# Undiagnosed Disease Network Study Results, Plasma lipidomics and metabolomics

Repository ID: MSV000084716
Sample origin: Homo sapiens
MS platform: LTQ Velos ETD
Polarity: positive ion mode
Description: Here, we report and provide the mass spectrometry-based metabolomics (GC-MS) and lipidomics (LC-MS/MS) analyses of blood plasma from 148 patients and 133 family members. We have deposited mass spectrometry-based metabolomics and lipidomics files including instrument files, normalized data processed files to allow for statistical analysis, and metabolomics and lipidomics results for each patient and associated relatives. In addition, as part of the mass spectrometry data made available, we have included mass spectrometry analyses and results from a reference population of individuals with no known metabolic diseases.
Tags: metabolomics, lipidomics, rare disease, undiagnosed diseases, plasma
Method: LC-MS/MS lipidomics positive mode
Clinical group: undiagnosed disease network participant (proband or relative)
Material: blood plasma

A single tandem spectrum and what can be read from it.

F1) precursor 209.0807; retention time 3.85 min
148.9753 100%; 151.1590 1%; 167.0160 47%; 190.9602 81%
Probably not a sample metabolite as such: calcium adduct ion, CaC5H17N2O4+. This scan alone may not settle the call. Confidence 0.58.
